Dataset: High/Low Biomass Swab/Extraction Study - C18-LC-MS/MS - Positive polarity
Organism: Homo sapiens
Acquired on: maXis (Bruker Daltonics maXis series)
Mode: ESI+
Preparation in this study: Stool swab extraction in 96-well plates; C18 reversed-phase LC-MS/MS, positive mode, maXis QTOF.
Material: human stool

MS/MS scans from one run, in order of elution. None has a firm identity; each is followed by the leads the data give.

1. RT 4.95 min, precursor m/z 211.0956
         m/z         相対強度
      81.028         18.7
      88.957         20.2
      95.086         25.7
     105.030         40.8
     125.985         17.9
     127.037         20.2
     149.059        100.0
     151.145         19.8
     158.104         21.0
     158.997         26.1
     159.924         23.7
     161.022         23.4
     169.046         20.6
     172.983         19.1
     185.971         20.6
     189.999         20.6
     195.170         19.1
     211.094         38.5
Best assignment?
Composition C11H15O4+; not identified further. A better scan would help confirm this. Some main peaks are unassigned, so the spectrum may be mixed.

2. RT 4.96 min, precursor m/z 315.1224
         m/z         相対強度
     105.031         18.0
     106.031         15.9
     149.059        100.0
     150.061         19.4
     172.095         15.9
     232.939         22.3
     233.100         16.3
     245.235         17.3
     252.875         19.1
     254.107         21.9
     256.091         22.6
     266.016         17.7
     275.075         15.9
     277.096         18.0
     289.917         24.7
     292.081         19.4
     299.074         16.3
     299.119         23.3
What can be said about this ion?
Ion formula probably C18H19O5+. A better scan would help confirm this. Some main peaks are unassigned, so the spectrum may be mixed.

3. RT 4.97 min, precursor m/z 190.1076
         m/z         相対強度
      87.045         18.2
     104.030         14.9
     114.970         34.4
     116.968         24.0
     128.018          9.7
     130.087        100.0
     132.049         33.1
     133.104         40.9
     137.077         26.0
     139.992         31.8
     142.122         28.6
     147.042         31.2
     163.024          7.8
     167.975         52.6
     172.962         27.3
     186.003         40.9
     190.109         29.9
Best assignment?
Ion formula probably C8H16NO4+. A better scan would help confirm this. Some main peaks are unassigned, so the spectrum may be mixed.

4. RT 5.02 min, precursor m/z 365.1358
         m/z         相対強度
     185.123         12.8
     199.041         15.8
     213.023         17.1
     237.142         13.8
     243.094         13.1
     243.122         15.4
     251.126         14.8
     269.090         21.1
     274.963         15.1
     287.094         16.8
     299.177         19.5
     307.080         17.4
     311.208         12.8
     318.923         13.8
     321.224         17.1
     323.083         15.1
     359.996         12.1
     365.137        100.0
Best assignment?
Ion formula probably C20H22NaO5+. Another ion of the same compound would help confirm this. Some main peaks are unassigned, so the spectrum may be mixed.

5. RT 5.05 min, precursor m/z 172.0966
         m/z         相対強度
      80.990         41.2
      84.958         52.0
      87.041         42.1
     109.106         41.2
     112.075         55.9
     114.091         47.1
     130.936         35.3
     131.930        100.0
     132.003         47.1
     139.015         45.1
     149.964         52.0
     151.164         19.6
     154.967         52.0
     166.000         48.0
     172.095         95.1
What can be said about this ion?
Ion formula probably C8H14NO3+. Another ion of the same compound would help confirm this. Some main peaks are unassigned, so the spectrum may be mixed.

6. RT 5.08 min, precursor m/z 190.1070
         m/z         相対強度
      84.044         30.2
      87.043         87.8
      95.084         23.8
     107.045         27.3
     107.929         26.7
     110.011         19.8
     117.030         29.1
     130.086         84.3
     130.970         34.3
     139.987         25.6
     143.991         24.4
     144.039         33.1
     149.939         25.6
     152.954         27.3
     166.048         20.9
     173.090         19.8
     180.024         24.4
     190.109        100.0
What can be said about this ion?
Ion formula probably C8H16NO4+. A better scan would help confirm this. Some main peaks are unassigned, so the spectrum may be mixed.

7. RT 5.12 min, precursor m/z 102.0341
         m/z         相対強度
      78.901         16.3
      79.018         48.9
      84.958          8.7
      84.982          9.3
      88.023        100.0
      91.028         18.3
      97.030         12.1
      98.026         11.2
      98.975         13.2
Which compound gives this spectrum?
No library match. No formula scored well.

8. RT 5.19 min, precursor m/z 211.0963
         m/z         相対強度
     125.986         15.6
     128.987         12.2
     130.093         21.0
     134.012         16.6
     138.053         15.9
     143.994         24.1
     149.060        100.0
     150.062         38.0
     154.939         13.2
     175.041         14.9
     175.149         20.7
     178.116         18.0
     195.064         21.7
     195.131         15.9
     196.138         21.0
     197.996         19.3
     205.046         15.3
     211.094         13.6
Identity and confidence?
Ion formula probably C11H15O4+. A better scan would help confirm this. Some main peaks are unassigned, so the spectrum may be mixed.

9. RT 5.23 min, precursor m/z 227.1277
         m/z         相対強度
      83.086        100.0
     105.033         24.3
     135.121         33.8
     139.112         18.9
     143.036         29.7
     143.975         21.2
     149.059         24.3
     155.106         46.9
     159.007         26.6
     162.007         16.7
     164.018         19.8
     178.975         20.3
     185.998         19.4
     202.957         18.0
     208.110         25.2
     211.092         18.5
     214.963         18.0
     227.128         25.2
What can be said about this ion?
Ion formula probably C12H19O4+. Some main peaks are unassigned, so the spectrum may be mixed.

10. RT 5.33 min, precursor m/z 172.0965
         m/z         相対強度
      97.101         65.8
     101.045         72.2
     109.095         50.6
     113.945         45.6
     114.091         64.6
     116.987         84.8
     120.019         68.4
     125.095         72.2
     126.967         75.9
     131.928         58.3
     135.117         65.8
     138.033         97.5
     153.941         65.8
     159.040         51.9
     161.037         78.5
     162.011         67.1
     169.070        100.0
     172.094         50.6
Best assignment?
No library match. No formula scored well. Fragments with one fitting formula: 97.101 C7H13+.

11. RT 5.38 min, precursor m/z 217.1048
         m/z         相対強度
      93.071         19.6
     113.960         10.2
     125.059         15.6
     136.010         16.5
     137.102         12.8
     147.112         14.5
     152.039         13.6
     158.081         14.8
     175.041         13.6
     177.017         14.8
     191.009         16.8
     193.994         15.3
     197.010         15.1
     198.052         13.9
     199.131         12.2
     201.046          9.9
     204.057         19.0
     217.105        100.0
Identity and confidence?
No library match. No formula scored well. Fragments with one fitting formula: 147.112 C6H15N2O2+, 93.071 C7H9+.

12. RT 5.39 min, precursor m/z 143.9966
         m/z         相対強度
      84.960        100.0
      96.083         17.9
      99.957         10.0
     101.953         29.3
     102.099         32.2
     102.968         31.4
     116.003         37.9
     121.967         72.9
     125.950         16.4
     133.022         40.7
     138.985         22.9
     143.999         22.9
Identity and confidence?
Likely inorganic or metal-containing ion. A better scan would help confirm this.

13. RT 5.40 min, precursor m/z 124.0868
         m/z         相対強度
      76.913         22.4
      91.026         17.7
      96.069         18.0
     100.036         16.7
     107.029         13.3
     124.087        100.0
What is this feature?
Composition C6H10N3+; not identified further. A better scan would help confirm this.

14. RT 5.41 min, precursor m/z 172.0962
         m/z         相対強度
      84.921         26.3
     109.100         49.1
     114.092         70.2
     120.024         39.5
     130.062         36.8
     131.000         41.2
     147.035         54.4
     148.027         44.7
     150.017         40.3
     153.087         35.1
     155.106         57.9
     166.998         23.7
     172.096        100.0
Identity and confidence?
Ion formula probably C8H14NO3+. A better scan would help confirm this.

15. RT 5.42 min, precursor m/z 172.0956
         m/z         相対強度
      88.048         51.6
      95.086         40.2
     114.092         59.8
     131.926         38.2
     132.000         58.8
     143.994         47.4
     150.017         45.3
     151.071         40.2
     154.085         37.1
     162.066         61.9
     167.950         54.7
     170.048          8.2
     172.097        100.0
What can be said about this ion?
Ion formula probably C8H14NO3+. A better scan would help confirm this.
